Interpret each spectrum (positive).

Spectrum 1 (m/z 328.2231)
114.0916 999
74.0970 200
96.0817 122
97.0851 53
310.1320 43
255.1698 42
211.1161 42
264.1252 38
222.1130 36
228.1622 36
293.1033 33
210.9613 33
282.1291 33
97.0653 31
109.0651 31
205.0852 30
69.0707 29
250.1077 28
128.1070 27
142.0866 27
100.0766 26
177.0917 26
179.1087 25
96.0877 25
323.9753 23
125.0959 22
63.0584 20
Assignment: Fragment formulas: 114.0916 C6H12NO+, 96.0817 C6H10N+, 74.0970 C4H12N+. C16H30N3O4+; most likely C16H29N3O4 as [M+H]+. No structure assigned. (p = 0.81). It comes off at 3.7 min.

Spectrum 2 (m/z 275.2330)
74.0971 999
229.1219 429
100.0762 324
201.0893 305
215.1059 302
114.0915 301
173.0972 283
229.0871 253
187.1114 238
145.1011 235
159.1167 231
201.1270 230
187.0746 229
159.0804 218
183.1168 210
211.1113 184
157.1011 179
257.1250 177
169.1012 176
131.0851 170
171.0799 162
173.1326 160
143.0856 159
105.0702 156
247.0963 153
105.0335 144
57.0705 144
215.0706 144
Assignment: Assigned ions: 114.0915 C6H12NO+, 100.0762 C5H10NO+, 74.0971 C4H12N+. Ion formula probably C14H31N2O3+. Much of the strong signal is not assigned to this ion. It comes off at 3.7 min.

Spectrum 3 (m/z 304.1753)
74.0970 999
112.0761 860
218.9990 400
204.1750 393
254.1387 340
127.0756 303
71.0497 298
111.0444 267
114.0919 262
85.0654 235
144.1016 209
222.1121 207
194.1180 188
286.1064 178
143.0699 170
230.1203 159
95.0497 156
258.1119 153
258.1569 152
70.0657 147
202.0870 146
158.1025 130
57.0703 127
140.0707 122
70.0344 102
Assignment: Fragment formulas: 254.1387 C13H20NO4+, 127.0756 C7H11O2+, 112.0761 C6H10NO+, 74.0970 C4H12N+. Ion formula probably C14H26NO6+. (p = 0.60). It comes off at 3.7 min.

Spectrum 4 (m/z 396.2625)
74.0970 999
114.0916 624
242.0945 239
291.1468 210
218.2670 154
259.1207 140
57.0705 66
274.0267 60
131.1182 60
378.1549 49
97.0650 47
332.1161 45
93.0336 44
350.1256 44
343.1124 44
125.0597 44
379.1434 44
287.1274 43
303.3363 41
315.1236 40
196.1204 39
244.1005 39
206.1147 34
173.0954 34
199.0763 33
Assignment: By mass alone: 114.0916 C6H12NO+, 74.0970 C4H12N+, 57.0705 C4H9+. Formula: undetermined. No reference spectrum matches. It comes off at 4.0 min.

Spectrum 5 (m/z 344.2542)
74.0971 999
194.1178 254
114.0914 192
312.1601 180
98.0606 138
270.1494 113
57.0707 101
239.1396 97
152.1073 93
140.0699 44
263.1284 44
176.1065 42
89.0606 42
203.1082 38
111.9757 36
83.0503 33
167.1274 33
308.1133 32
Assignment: By mass alone: 114.0914 C6H12NO+, 98.0606 C5H8NO+, 74.0971 C4H12N+. Ranked ion formulas (unconfirmed): C17H34N3O4+, score 0.29. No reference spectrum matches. It comes off at 4.0 min.

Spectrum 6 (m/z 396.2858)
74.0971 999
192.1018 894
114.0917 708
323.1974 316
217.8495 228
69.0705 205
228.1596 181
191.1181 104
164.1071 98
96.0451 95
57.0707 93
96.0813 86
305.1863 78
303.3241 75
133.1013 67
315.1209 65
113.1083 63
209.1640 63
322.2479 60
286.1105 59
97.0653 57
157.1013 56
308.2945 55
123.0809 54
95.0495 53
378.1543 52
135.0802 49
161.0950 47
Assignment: By mass alone: 114.0917 C6H12NO+, 74.0971 C4H12N+, 69.0705 C5H9+. Formula: undetermined. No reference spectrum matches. It comes off at 4.0 min.

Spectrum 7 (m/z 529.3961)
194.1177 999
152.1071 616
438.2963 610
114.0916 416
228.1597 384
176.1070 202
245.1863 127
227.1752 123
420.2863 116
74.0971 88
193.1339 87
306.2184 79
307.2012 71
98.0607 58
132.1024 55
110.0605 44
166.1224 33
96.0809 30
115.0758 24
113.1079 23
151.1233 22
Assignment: By mass alone: 152.1071 C9H14NO+, 114.0916 C6H12NO+, 74.0971 C4H12N+. Formula: undetermined. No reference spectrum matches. It comes off at 4.1 min.

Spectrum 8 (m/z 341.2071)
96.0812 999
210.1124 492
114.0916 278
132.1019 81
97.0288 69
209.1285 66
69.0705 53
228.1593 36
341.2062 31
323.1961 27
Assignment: Assigned ions: 210.1124 C11H16NO3+, 132.1019 C6H14NO2+, 114.0916 C6H12NO+, 96.0812 C6H10N+. C17H29N2O5+; most likely C17H28N2O5 as [M+H]+. No structure assigned. (p = 0.88). It comes off at 4.2 min.
Possible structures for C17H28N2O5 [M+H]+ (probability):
CC(=O)C=CC(=O)NCCCCCC(=O)NCCCCCC(=O)O (in silico), p=17%
other, p=83%

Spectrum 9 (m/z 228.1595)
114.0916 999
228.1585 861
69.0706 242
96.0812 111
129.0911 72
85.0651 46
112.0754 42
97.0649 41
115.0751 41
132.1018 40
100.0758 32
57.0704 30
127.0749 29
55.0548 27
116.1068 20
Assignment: Ranked ion formulas (unconfirmed): C12H22NO3+, score 0.89. The first would be C12H21NO3 as [M+H]+. Under C12H22NO3+: fragments: 129.0911 C7H13O2+, 114.0916 C6H12NO+, 112.0754 C6H10NO+, 96.0812 C6H10N+, 85.0651 C5H9O+, 69.0706 C5H9+. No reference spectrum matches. It comes off at 4.2 min.

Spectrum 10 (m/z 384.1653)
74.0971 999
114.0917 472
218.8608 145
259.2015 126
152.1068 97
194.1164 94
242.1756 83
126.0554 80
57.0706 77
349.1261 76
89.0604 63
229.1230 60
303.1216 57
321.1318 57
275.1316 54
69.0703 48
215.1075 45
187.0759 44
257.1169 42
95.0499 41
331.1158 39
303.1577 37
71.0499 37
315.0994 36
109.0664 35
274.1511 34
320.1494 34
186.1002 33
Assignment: The ion is C18H26NO8+. A better scan would help confirm this. (p = 0.96). It comes off at 4.3 min.

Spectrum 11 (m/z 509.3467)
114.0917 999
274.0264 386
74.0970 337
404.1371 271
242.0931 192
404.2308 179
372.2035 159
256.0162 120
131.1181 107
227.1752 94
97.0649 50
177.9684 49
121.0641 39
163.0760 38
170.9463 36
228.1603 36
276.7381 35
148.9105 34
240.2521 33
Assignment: By mass alone: 131.1181 C6H15N2O+, 114.0917 C6H12NO+, 74.0970 C4H12N+. Formula: undetermined. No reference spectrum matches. It comes off at 4.6 min.

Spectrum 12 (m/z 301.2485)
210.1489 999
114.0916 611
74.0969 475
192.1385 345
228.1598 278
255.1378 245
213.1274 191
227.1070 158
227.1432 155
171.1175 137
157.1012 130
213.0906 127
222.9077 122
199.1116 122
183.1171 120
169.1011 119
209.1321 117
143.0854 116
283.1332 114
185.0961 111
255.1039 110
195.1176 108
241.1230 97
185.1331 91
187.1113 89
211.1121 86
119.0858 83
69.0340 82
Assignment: Peaks explained: 228.1598 C12H22NO3+, 157.1012 C12H13+, 143.0854 C11H11+, 119.0858 C9H11+, 114.0916 C6H12NO+, 74.0969 C4H12N+. Ion formula probably C16H33N2O3+. Much of the strong signal is not assigned to this ion. It comes off at 4.7 min.

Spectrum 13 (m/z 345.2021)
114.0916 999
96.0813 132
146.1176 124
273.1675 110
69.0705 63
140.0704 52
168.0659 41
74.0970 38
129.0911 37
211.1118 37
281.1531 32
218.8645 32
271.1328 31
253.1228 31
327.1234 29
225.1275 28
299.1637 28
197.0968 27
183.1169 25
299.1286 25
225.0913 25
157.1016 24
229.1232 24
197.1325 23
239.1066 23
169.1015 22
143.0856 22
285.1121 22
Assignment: Assigned ions: 146.1176 C7H16NO2+, 114.0916 C6H12NO+, 96.0813 C6H10N+, 69.0705 C5H9+. C16H29N2O6+; most likely C16H28N2O6 as [M+H]+. No structure assigned. (p = 0.72). It comes off at 4.8 min.
Possible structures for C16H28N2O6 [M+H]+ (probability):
COC(=O)CCCCCNC(=O)C(=O)NCCCCCC(=O)OC (in silico), p=17%
other, p=83%

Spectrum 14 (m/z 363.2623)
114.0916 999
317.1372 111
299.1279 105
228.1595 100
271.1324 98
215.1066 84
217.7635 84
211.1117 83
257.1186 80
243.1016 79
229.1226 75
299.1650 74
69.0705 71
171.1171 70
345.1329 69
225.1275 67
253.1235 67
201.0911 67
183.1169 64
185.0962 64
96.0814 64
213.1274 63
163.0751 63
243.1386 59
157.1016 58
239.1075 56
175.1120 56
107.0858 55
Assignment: By mass alone: 114.0916 C6H12NO+, 96.0814 C6H10N+, 69.0705 C5H9+. Formula: undetermined. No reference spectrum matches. It comes off at 4.8 min.

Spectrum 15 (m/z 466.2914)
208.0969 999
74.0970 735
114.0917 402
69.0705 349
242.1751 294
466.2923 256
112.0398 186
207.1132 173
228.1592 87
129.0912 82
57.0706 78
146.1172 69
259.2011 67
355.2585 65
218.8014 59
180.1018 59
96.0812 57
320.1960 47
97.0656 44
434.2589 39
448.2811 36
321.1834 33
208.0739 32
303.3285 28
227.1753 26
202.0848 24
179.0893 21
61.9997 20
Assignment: By mass alone: 114.0917 C6H12NO+, 74.0970 C4H12N+, 69.0705 C5H9+. Formula: undetermined. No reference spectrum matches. It comes off at 4.8 min.

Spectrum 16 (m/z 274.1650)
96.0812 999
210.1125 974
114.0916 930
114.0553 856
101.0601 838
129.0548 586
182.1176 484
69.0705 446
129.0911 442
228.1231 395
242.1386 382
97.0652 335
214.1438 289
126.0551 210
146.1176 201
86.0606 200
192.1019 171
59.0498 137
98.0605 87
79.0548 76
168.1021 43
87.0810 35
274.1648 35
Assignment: Precursor loses CH4O to 242.1386, C2H6O to 228.1231, C2H4O2 to 214.1438. Fragments: 210.1125 C11H16NO3+, 114.0916 C6H12NO+, 114.0553 C5H8NO2+, 96.0812 C6H10N+. [M+H]+ of C13H23NO5; a weak lead is 6-[(6-methoxy-6-oxohexyl)amino]-6-oxohexanoic acid, COC(=O)CCCCCNC(=O)CCCCC(=O)O or something close to it. Class: Fatty Acyls. (p = 0.52). It comes off at 4.9 min.
Possible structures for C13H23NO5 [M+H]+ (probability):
COC(=O)CCCCCNC(=O)CCCC(=O)OC (in silico), p=11%
6-[(6-methoxy-6-oxohexyl)amino]-6-oxohexanoic acid, COC(=O)CCCCCNC(=O)CCCCC(=O)O, p=4%
other, p=85%

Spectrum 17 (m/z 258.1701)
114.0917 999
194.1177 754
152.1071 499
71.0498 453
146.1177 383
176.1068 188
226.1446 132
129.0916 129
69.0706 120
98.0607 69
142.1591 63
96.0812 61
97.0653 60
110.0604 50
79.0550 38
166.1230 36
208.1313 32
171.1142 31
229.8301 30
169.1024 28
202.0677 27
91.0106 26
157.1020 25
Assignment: Precursor loses CH4O to 226.1446. Main product ions: 194.1177 C11H16NO2+, 152.1071 C9H14NO+, 114.0917 C6H12NO+. C13H24NO4+; most likely C13H23NO4 as [M+H]+. No structure assigned. Class: Fatty Acyls. (p = 0.84). It comes off at 5.0 min.

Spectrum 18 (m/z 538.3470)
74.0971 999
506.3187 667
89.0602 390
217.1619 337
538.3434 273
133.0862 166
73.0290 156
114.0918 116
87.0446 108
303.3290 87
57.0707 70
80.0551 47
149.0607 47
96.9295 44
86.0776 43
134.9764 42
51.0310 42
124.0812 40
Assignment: By mass alone: 133.0862 C6H13O3+, 89.0602 C4H9O2+, 74.0971 C4H12N+. Formula: undetermined. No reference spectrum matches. It comes off at 5.1 min.

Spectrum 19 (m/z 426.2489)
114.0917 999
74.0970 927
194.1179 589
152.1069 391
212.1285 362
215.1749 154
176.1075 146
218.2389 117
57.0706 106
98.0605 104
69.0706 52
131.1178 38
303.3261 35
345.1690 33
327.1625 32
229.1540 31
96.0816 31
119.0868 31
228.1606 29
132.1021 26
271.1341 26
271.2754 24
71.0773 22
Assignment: Ranked ion formulas (unconfirmed): C22H36NO7+, score 0.77. Under C22H36NO7+: fragment formulas: 212.1285 C11H18NO3+, 194.1179 C11H16NO2+, 176.1075 C11H14NO+, 152.1069 C9H14NO+, 69.0706 C5H9+, 57.0706 C4H9+. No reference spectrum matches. It comes off at 5.1 min.

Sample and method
Source given for the study: environmental samples
MS platform: Q Exactive HF
Study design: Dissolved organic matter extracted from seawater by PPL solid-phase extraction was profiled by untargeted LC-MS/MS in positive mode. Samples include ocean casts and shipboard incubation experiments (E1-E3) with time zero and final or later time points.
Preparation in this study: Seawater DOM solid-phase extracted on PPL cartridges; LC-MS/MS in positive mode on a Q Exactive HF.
Setting: incubation experiment E3
Material: seawater dissolved organic matter
Method: LC-MS/MS positive mode, Q Exactive HF
Extract: PPL solid-phase extraction
Project: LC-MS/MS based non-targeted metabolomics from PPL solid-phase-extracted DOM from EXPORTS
Keywords: DOM, LC-MS/MS
Repository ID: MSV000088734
